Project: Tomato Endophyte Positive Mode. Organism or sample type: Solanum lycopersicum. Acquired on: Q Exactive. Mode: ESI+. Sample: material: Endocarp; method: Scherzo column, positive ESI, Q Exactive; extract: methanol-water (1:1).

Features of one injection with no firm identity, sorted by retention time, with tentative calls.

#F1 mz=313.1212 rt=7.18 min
strong (>30%): 136.0759 [C8H10NO+ (C6H11NO3S lost)]
medium (5-30%): 91.0544 [C7H7+] 104.0530 [C4H10NS+] 119.0494 [C8H7O+ (C6H14N2O3S lost)] 150.0586 [C5H12NO2S+ (C9H9NO2 lost)]
weak (<5%): 70.0655 [C4H8N+] 133.0322 147.0444 313.1215 [C14H21N2O4S+ (precursor)]
Assignment: Tentatively Tyr-Met, CSCCC(NC(=O)C(N)Cc1ccc(O)cc1)C(=O)O or a related isomer (C14H20N2O4S, [M+H]+). Class: Carboxylic acids and derivatives. Estimated probability 0.65.
Candidates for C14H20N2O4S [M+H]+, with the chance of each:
- Tyr-Met, CSCCC(NC(=O)C(N)Cc1ccc(O)cc1)C(=O)O (0.65)
- Methionyl-tyrosine, CSCCC(N)C(=O)NC(Cc1ccc(O)cc1)C(=O)O (0.05)
- not listed (0.30)

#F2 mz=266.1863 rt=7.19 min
strong (>30%): 81.0450 [C4H5N2+ (C10H19NO2 lost)] 125.0712 [C6H9N2O+ (C8H15NO lost)] 266.1863 [C14H24N3O2+ (precursor)]
medium (5-30%): 70.0655 [C4H8N+ (C10H16N2O2 lost)] 84.0810 [C5H10N+ (C9H14N2O2 lost)] 86.0967 [C5H12N+ (C9H12N2O2 lost)] 95.0605 [C5H7N2+ (C9H17NO2 lost)] 107.0606 [C6H7N2+ (C8H17NO2 lost)] 110.0716 [C5H8N3+ (C9H16O2 lost)] 124.0872 [C6H10N3+ (C8H14O2 lost)] 134.0966 [C9H12N+ (C5H12N2O2 lost)] 142.0979 [C6H12N3O+ (C8H12O lost)] 220.1340 [C13H18NO2+ (CH6N2 lost)] 248.1760 [C14H22N3O+ (H2O lost)]
Assignment: Best ion formula, uncertain: C14H24N3O2+. A better scan would help confirm this. Estimated probability 0.89.

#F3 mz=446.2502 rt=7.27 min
strong (>30%): 124.0871 [C6H10N3+] 125.0711 [C6H9N2O+] 142.0978 [C6H12N3O+] 266.1865 [C14H24N3O2+ (C6H12O6 lost)] 284.1969 [C14H26N3O3+ (C6H10O5 lost)] 446.2505 [C20H36N3O8+ (precursor)]
medium (5-30%): 70.0655 [C4H8N+] 72.0812 [C4H10N+] 81.0450 [C4H5N2+] 86.0966 [C5H12N+] 95.0605 [C5H7N2+] 107.0605 [C6H7N2+] 248.1761 [C14H22N3O+ (C6H14O7 lost)]
weak (<5%): 133.0610
Assignment: C20H36N3O8+; most likely C20H35N3O8 as [M+H]+. No structure assigned. Estimated probability 0.77.

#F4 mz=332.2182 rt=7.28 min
strong (>30%): 86.0966 [C5H12N+]
medium (5-30%): 72.0812 [C4H10N+] 84.0446 [C4H6NO+] 102.0551 [C4H8NO2+] 132.1022 [C6H14NO2+] 155.0818 [C7H11N2O2+ (C8H19NO3 lost)] 173.0924 [C7H13N2O3+ (C8H17NO2 lost)] 185.1652 [C10H21N2O+ (C5H9NO4 lost)] 199.1808 [C11H23N2O+ (C4H7NO4 lost)] 201.0873 [C8H13N2O4+ (C7H17NO lost)] 213.1602 [C11H21N2O2+ (C4H9NO3 lost)]
weak (<5%): 70.0655 [C4H8N+] 148.0606 [C5H10NO4+ (C10H20N2O lost)] 157.1338 [C8H17N2O+ (C7H13NO4 lost)]
Assignment: C15H30N3O5+; most likely C15H29N3O5 as [M+H]+. No structure assigned. Class: Polypeptides. Estimated probability 0.97.
Candidates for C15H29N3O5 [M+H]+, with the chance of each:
- Ile-Ile-Ser, CCC(C)C(N)C(=O)NC(C(=O)NC(CO)C(=O)O)C(C)CC (0.09)
- Ile-Leu-Ser, CCC(C)C(N)C(=O)NC(CC(C)C)C(=O)NC(CO)C(=O)O (0.08)
- Leu-Ile-Ser, CCC(C)C(NC(=O)C(N)CC(C)C)C(=O)NC(CO)C(=O)O (0.07)
- Leu-Leu-Ser, CC(C)CC(N)C(=O)NC(CC(C)C)C(=O)NC(CO)C(=O)O (0.05)
- not listed (0.71)

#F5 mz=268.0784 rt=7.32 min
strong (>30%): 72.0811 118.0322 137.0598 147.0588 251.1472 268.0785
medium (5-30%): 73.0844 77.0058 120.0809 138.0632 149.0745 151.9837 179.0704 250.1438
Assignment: Small ions: 72.0811 C4H10N+. No confident formula. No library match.

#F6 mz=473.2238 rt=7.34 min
strong (>30%): 70.0655 [C4H8N+] 215.1395 [C10H19N2O3+]
medium (5-30%): 84.0446 [C4H6NO+] 84.0810 [C5H10N+] 86.0966 [C5H12N+] 102.0551 [C4H8NO2+] 231.0981 [C9H15N2O5+]
weak (<5%): 72.0811 [C4H10N+] 129.1023 167.0817 [C8H11N2O2+] 169.1339 195.0766 [C9H11N2O3+] 241.0824 259.0926
Assignment: Best ion formula, uncertain: C20H33N4O9+. This ion alone may not settle the call. Estimated probability 0.58.

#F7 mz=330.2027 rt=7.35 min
strong (>30%): 70.0655 [C4H8N+] 86.0966 [C5H12N+] 116.0708 [C5H10NO2+] 217.1188 [C9H17N2O4+ (C6H11NO lost)]
medium (5-30%): 72.0811 [C4H10N+] 74.0604 [C3H8NO+] 84.0810 [C5H10N+] 129.1024 [C6H13N2O+] 142.1229 [C8H16NO+ (C7H12N2O4 lost)] 183.1495 [C10H19N2O+ (C5H9NO4 lost)] 187.1083 [C8H15N2O3+ (C7H13NO2 lost)] 187.1444 [C9H19N2O2+ (C6H9NO3 lost)] 211.1445 [C11H19N2O2+ (C4H9NO3 lost)] 215.1396 [C10H19N2O3+ (C5H9NO2 lost)]
Assignment: C15H28N3O5+; most likely C15H27N3O5 as [M+H]+. No structure assigned. Class: Carboxylic acids and derivatives. Estimated probability 0.96.
Candidates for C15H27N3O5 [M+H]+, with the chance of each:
- Thr-Ile-Pro, CCC(C)C(NC(=O)C(N)C(C)O)C(=O)N1CCCC1C(=O)O (0.18)
- Thr-Pro-Ile, CCC(C)C(NC(=O)C1CCCN1C(=O)C(N)C(C)O)C(=O)O (0.04)
- not listed (0.78)

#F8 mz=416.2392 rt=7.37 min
strong (>30%): 95.0605 [C5H7N2+] 112.0871 [C5H10N3+] 236.1761 [C13H22N3O+ (C6H12O6 lost)] 254.1865 [C13H24N3O2+ (C6H10O5 lost)] 416.2396 [C19H34N3O7+ (precursor)]
medium (5-30%): 72.0811 [C4H10N+] 86.0966 [C5H12N+] 218.1657 [C13H20N3+ (C6H14O7 lost)]
weak (<5%): 70.0656 84.0810 129.1025 133.0610 143.1182
Assignment: C19H34N3O7+; most likely C19H33N3O7 as [M+H]+. No structure assigned. Estimated probability 0.79.

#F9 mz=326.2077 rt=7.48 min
strong (>30%): 70.0655 [C4H8N+] 213.1237 [C10H17N2O3+ (C6H11NO lost)]
medium (5-30%): 86.0966 [C5H12N+] 98.0602 [C5H8NO+] 110.0715 [C5H8N3+] 116.0708 [C5H10NO2+] 183.1495 [C10H19N2O+ (C6H9NO3 lost)] 211.1445 [C11H19N2O2+ (C5H9NO2 lost)] 326.2080 [C16H28N3O4+ (precursor)]
weak (<5%): 72.0812 84.0810 120.0811 126.0553 156.0771 [C6H10N3O2+ (C10H18O2 lost)]
Assignment: Tentatively Ile-Pro-Pro, CCC(C)C(N)C(=O)N1CCCC1C(=O)N1CCCC1C(=O)O or a related isomer (C16H27N3O4, [M+H]+). Class: Polypeptides. Estimated probability 0.57.
Candidates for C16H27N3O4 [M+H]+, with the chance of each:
- Ile-Pro-Pro, CCC(C)C(N)C(=O)N1CCCC1C(=O)N1CCCC1C(=O)O (0.57)
- Leu-Pro-Pro, CC(C)CC(N)C(=O)N1CCCC1C(=O)N1CCCC1C(=O)O (0.13)
- not listed (0.30)

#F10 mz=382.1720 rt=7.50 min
strong (>30%): 90.0551 [C3H8NO2+] 220.1185 [C9H18NO5+ (C6H10O5 lost)]
medium (5-30%): 86.0966 [C5H12N+] 98.0238 [C4H4NO2+] 110.0714 116.0344 [C4H6NO3+] 120.0810 [C8H10N+] 124.0759 [C7H10NO+] 136.0759 [C8H10NO+] 184.0972 [C9H14NO3+ (C6H14O7 lost)] 202.1077 [C9H16NO4+ (C6H12O6 lost)]
weak (<5%): 70.0655 [C4H8N+] 142.0865 [C7H12NO2+] 156.0772
Assignment: Tentatively CC(C)(COC1OC(CO)C(O)C(O)C1O)C(O)C(=O)NCCC(=O)O or a related isomer (C15H27NO10, [M+H]+). Class: Fatty Acyls. Estimated probability 0.67.
Candidates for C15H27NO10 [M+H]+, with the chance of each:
- CC(C)(COC1OC(CO)C(O)C(O)C1O)C(O)C(=O)NCCC(=O)O (0.23)
- not listed (0.77)

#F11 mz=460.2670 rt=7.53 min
strong (>30%): 280.2019 [C15H26N3O2+ (C6H12O6 lost)] 298.2123 [C15H28N3O3+ (C6H10O5 lost)]
medium (5-30%): 70.0655 [C4H8N+] 72.0811 [C4H10N+] 81.0450 [C4H5N2+] 86.0966 [C5H12N+] 95.0605 [C5H7N2+] 107.0605 [C6H7N2+] 124.0871 [C6H10N3+] 125.0711 [C6H9N2O+] 142.0977 [C6H12N3O+] 460.2647 [C21H38N3O8+ (precursor)]
weak (<5%): 147.0766 234.1093
Assignment: C21H38N3O8+; most likely C21H37N3O8 as [M+H]+. No structure assigned. Estimated probability 0.76.

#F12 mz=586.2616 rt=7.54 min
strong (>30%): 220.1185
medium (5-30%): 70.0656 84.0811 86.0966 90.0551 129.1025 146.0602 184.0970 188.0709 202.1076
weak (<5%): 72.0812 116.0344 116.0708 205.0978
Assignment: Small ions: 129.1025 C6H13N2O+, 90.0551 C3H8NO2+, 86.0966 C5H12N+, 84.0811 C5H10N+, 70.0656 C4H8N+. Commonly read as 70.0656 (proline immonium), though other structures fit. No confident formula. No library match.

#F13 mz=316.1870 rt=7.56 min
strong (>30%): 86.0967 [C5H12N+]
medium (5-30%): 70.0656 [C4H8N+] 116.0708 [C5H10NO2+] 173.1288 [C8H17N2O2+ (C6H9NO3 lost)] 199.1808 [C11H23N2O+ (C3H3NO4 lost)] 203.1394 [C9H19N2O3+ (C5H7NO2 lost)] 227.1760 [C12H23N2O2+ (C2H3NO3 lost)]
weak (<5%): 87.0554 201.1236
Assignment: Tentatively Ser-Leu-Pro, CC(C)CC(NC(=O)C(N)CO)C(=O)N1CCCC1C(=O)O or a related isomer (C14H25N3O5, [M+H]+). Class: Carboxylic acids and derivatives. Estimated probability 0.52.
Candidates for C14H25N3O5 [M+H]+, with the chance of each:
- Ser-Ile-Pro, CCC(C)C(NC(=O)C(N)CO)C(=O)N1CCCC1C(=O)O (0.17)
- Ser-Leu-Pro, CC(C)CC(NC(=O)C(N)CO)C(=O)N1CCCC1C(=O)O (0.05)
- Ile-Ser-Pro, CCC(C)C(N)C(=O)NC(CO)C(=O)N1CCCC1C(=O)O (0.05)
- not listed (0.73)

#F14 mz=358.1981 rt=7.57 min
strong (>30%): 70.0655 [C4H8N+] 86.0966 [C5H12N+] 116.0708 [C5H10NO2+] 215.1396 [C10H19N2O3+ (C6H9NO3 lost)]
medium (5-30%): 72.0812 [C4H10N+] 84.0446 [C4H6NO+] 102.0551 [C4H8NO2+] 129.0660 [C5H9N2O2+] 130.0865 [C6H12NO2+] 142.1230 [C8H16NO+] 170.1179 [C9H16NO2+ (C7H12N2O4 lost)] 197.1290 [C10H17N2O2+ (C6H11NO4 lost)] 243.1334 [C11H19N2O4+ (C5H9NO2 lost)]
weak (<5%): 225.1239 [C11H17N2O3+ (C5H11NO3 lost)]
Assignment: Tentatively Ile-Glu-Pro, CCC(C)C(N)C(=O)NC(CCC(=O)O)C(=O)N1CCCC1C(=O)O or a related isomer (C16H27N3O6, [M+H]+). Class: Carboxylic acids and derivatives. Estimated probability 0.51.
Candidates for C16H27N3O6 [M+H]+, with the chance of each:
- Glu-Leu-Pro, CC(C)CC(NC(=O)C(N)CCC(=O)O)C(=O)N1CCCC1C(=O)O (0.09)
- Ile-Glu-Pro, CCC(C)C(N)C(=O)NC(CCC(=O)O)C(=O)N1CCCC1C(=O)O (0.05)
- Leu-Glu-Pro, CC(C)CC(N)C(=O)NC(CCC(=O)O)C(=O)N1CCCC1C(=O)O (0.04)
- Glu-Ile-Pro, CCC(C)C(NC(=O)C(N)CCC(=O)O)C(=O)N1CCCC1C(=O)O (0.03)
- not listed (0.79)

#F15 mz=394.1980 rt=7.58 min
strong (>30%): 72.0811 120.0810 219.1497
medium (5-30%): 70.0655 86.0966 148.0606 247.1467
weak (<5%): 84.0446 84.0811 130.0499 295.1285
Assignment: Small ions: 120.0810 C8H10N+, 86.0966 C5H12N+, 72.0811 C4H10N+, 70.0655 C4H8N+. Commonly read as 120.0810 (phenylalanine immonium), though other structures fit. Ranked ion formulas (unconfirmed): C19H28N3O6+ 0.36. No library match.

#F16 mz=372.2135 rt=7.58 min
strong (>30%): 95.0605 [C5H7N2+] 112.0871 [C5H10N3+] 210.1605 [C11H20N3O+ (C6H10O5 lost)]
medium (5-30%): 192.1497 [C11H18N3+ (C6H12O6 lost)] 372.2136 [C17H30N3O6+ (precursor)]
weak (<5%): 70.0655
Assignment: C17H30N3O6+; most likely C17H29N3O6 as [M+H]+. No structure assigned. Estimated probability 0.80.
Candidates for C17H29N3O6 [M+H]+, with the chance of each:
- CCCCCC(=O)NCCc1cncn1C1OC(CO)C(O)C(O)C1O (in silico) (0.13)
- not listed (0.87)

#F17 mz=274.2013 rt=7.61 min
strong (>30%): 274.2016 [C14H28NO4+ (precursor)]
medium (5-30%): 70.0655 [C4H8N+] 75.0557 79.0545 [C6H7+ (C8H21NO4 lost)] 81.0702 [C6H9+ (C8H19NO4 lost)] 84.0810 [C5H10N+ (C9H18O4 lost)] 86.0966 [C5H12N+ (C9H16O4 lost)] 93.0701 [C7H9+ (C7H19NO4 lost)] 95.0857 [C7H11+ (C7H17NO4 lost)] 110.0715 143.1182 212.2014 [C13H26NO+ (CH2O3 lost)] 238.1807 [C14H24NO2+ (2 H2O lost)] 256.1910 [C14H26NO3+ (H2O lost)]
Assignment: Best ion formula, uncertain: C14H28NO4+. Estimated probability 0.68.
Candidates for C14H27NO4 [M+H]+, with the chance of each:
- CC1NC(CCCCCC(O)CC(=O)O)CCC1O (in silico) (0.15)
- not listed (0.85)

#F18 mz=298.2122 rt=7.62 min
strong (>30%): 136.0620 280.2019 [C15H26N3O2+ (H2O lost)] 298.2122 [C15H28N3O3+ (precursor)]
medium (5-30%): 81.0450 [C4H5N2+] 95.0605 [C5H7N2+] 107.0605 [C6H7N2+ (C9H21NO3 lost)] 124.0871 [C6H10N3+ (C9H18O3 lost)] 125.0711 [C6H9N2O+ (C9H19NO2 lost)] 142.0977 [C6H12N3O+ (C9H16O2 lost)]
weak (<5%): 86.0966
Assignment: Best ion formula, uncertain: C15H28N3O3+. A better scan would help confirm this. Estimated probability 0.77.

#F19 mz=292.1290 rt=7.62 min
strong (>30%): 146.0602 [C9H8NO+ (C5H10N2O3 lost)] 188.0708 [C11H10NO2+ (C3H8N2O2 lost)] 205.0975 [C11H13N2O2+ (C3H5NO2 lost)]
medium (5-30%): 70.0655 [C4H8N+] 115.0502 [C4H7N2O2+ (C10H11NO2 lost)] 130.0653 [C9H8N+ (C5H10N2O4 lost)] 132.0809 [C9H10N+ (C5H8N2O4 lost)] 144.0810 [C10H10N+ (C4H8N2O4 lost)] 159.0920 [C10H11N2+ (C4H7NO4 lost)] 246.1237 [C13H16N3O2+ (CH2O2 lost)] 292.1292 [C14H18N3O4+ (precursor)]
weak (<5%): 118.0653 [C8H8N+ (C6H10N2O4 lost)] 170.0601 [C11H8NO+ (C3H10N2O3 lost)] 187.0869
Assignment: [M+H]+ of C14H17N3O4; probably NC(CO)C(=O)NC(Cc1c[nH]c2ccccc12)C(=O)O or a near isomer. Class: Carboxylic acids and derivatives. Estimated probability 0.73.
Candidates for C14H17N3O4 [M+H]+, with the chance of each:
- NC(CO)C(=O)NC(Cc1c[nH]c2ccccc12)C(=O)O (0.73)
- not listed (0.27)

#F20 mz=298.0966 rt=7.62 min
strong (>30%): 81.0450 [C4H5N2+] 124.0871 [C6H10N3+ (C5H6N2O3S lost)] 125.0711 [C6H9N2O+ (C5H7N3O2S lost)] 136.0620 [C5H6N5+ (C6H10O3S lost)] 280.2019
medium (5-30%): 95.0605 [C5H7N2+] 107.0605 [C6H7N2+ (C5H9N3O3S lost)] 142.0977 [C6H12N3O+ (C5H4N2O2S lost)]
weak (<5%): 86.0966 298.0992 [C11H16N5O3S+ (precursor)]
Assignment: Composition C11H16N5O3S+; not identified further. Class: 5'-deoxyribonucleosides. Estimated probability 0.97.

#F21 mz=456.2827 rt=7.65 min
strong (>30%): 70.0655 [C4H8N+] 215.1396 [C10H19N2O3+]
medium (5-30%): 72.0811 [C4H10N+] 86.0966 [C5H12N+] 141.1024 [C7H13N2O+] 143.1181 [C7H15N2O+] 169.0975 [C8H13N2O2+] 171.1131 [C8H15N2O2+] 286.1761 [C13H24N3O4+ (C8H14N2O2 lost)]
weak (<5%): 84.0810 129.1024 169.1337 197.1289 242.1500
Assignment: Tentatively CC(N)C(=O)NC(C)C(=O)N1CCCC1C(=O)NC(C(=O)NC(C(=O)O)C(C)C)C(C)C or a related isomer (C21H37N5O6, [M+H]+). Class: Polypeptides. Estimated probability 0.51.

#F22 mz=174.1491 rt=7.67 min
strong (>30%): 156.1387 [C9H18NO+ (H2O lost)] 174.1492 [C9H20NO2+ (precursor)]
medium (5-30%): 81.0702 [C6H9+ (C3H11NO2 lost)] 93.0701 [C7H9+ (C2H11NO2 lost)] 95.0857 [C7H11+ (C2H9NO2 lost)] 97.1013 [C7H13+ (C2H7NO2 lost)] 121.1013 [C9H13+ (2 H2O + NH3 lost)]
weak (<5%): 79.0546 [C6H7+ (C3H13NO2 lost)] 83.0495 97.0650 [C6H9O+ (C3H11NO lost)] 138.1279 139.1120 [C9H15O+ (H2O + NH3 lost)]
Assignment: [M+H]+ of C9H19NO2; best candidate, uncertain: 9-aminononanoic acid, NCCCCCCCCC(=O)O. Estimated probability 0.66.
Candidates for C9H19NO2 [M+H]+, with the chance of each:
- 9-aminononanoic acid, NCCCCCCCCC(=O)O (0.66)
- not listed (0.34)

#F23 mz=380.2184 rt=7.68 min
strong (>30%): 72.0812 [C4H10N+] 171.1496 [C9H19N2O+]
medium (5-30%): 70.0655 [C4H8N+] 86.0967 [C5H12N+] 110.0715 [C5H8N3+] 120.0810 [C8H10N+] 136.0760 [C8H10NO+] 182.0816 [C9H12NO3+ (C10H18N2O2 lost)] 199.1445 [C10H19N2O2+ (C9H11NO3 lost)] 219.1499 [C13H19N2O+ (C6H11NO4 lost)]
weak (<5%): 84.0810 129.1025 165.0550 281.1495
Assignment: [M+H]+ of C19H29N3O5; probably Val-Val-Tyr, CC(C)C(N)C(=O)NC(C(=O)NC(Cc1ccc(O)cc1)C(=O)O)C(C)C or a near isomer. Class: Polypeptides. Estimated probability 0.71.
Candidates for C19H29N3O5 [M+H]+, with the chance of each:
- Val-Val-Tyr, CC(C)C(N)C(=O)NC(C(=O)NC(Cc1ccc(O)cc1)C(=O)O)C(C)C (0.71)
- not listed (0.29)

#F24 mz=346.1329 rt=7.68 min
strong (>30%): 86.0966 [C5H12N+] 199.1808
medium (5-30%): 147.0807 [C10H11O+ (C5H13NO5S lost)] 186.0587 [C8H12NO2S+ (C7H12O4 lost)] 207.1020 [C12H15O3+ (C3H9NO3S lost)] 215.1396 227.1759 328.1216 [C15H22NO5S+ (H2O lost)]
weak (<5%): 72.0812 97.0108 [C5H5S+] 104.0707 119.0858 [C9H11+] 122.0272 328.2229
Assignment: C15H24NO6S+; most likely C15H23NO6S as [M+H]+. No structure assigned. A better scan would help confirm this. Estimated probability 0.81.

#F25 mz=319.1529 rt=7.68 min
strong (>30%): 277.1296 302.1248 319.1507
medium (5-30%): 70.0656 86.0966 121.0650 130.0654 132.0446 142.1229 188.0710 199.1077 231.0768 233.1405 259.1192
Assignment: Small ions: 142.1229 C8H16NO+, 130.0654 C9H8N+, 121.0650 C8H9O+, 86.0966 C5H12N+, 70.0656 C4H8N+. No confident formula. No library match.

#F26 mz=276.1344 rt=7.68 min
strong (>30%): 146.0603 [C9H8NO+ (C5H10N2O2 lost)] 188.0709 [C11H10NO2+ (C3H8N2O lost)] 205.0975 [C11H13N2O2+ (C3H5NO lost)]
medium (5-30%): 99.0554 [C4H7N2O+ (C10H11NO2 lost)] 130.0653 [C9H8N+ (C5H10N2O3 lost)] 132.0809 [C9H10N+ (C5H8N2O3 lost)] 144.0810 [C10H10N+ (C4H8N2O3 lost)] 159.0919 [C10H11N2+ (C4H7NO3 lost)] 258.2066 276.1345 [C14H18N3O3+ (precursor)]
weak (<5%): 118.0652 [C8H8N+ (C6H10N2O3 lost)] 170.0604 187.0870 230.1290 [C13H16N3O+ (CH2O2 lost)]
Assignment: [M+H]+ of C14H17N3O3; probably Alanyl-tryptophan, CC(N)C(=O)NC(Cc1c[nH]c2ccccc12)C(=O)O or a near isomer. Class: Carboxylic acids and derivatives. Estimated probability 0.73.
Candidates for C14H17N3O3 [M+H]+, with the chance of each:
- Alanyl-tryptophan, CC(N)C(=O)NC(Cc1c[nH]c2ccccc12)C(=O)O (0.73)
- not listed (0.27)

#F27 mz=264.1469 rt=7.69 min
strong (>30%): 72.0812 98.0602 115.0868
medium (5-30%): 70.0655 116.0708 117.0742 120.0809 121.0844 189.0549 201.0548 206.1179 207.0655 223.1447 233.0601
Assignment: Small ions: 120.0809 C8H10N+, 116.0708 C5H10NO2+, 115.0868 C5H11N2O+, 98.0602 C5H8NO+, 72.0812 C4H10N+, 70.0655 C4H8N+. Commonly read as 120.0809 (phenylalanine immonium), though other structures fit. No confident formula. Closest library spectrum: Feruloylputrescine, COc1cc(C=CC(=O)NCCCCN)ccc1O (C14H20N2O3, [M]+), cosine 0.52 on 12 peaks; too weak to name it.

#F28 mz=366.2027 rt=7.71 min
strong (>30%): 86.0966 [C5H12N+] 120.0810 [C8H10N+]
medium (5-30%): 136.0759 [C8H10NO+] 157.1339 [C8H17N2O+] 182.0816 [C9H12NO3+ (C9H16N2O2 lost)] 185.1288 [C9H17N2O2+ (C9H11NO3 lost)] 233.1652 [C14H21N2O+ (C4H7NO4 lost)] 253.1181 [C12H17N2O4+ (C6H11NO lost)] 261.1599 [C15H21N2O2+ (C3H7NO3 lost)]
weak (<5%): 70.0655 [C4H8N+] 72.0811 [C4H10N+] 165.0551 166.0867 235.1077 [C12H15N2O3+ (C6H13NO2 lost)]
Assignment: Tentatively Phe-Leu-Ser, CC(C)CC(NC(=O)C(N)Cc1ccccc1)C(=O)NC(CO)C(=O)O or a related isomer (C18H27N3O5, [M+H]+). Class: Polypeptides. Estimated probability 0.53.
Candidates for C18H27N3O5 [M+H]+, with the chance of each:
- Phe-Ile-Ser, CCC(C)C(NC(=O)C(N)Cc1ccccc1)C(=O)NC(CO)C(=O)O (0.17)
- Phe-Leu-Ser, CC(C)CC(NC(=O)C(N)Cc1ccccc1)C(=O)NC(CO)C(=O)O (0.17)
- Leu-Phe-Ser, CC(C)CC(N)C(=O)NC(Cc1ccccc1)C(=O)NC(CO)C(=O)O (0.03)
- not listed (0.63)

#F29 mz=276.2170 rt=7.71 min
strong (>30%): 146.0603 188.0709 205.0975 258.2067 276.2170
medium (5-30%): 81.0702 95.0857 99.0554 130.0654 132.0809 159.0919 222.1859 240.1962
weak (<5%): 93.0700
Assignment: C14H30NO4+; most likely C14H29NO4 as [M+H]+. No structure assigned. Some main peaks are unassigned, so the spectrum may be mixed.
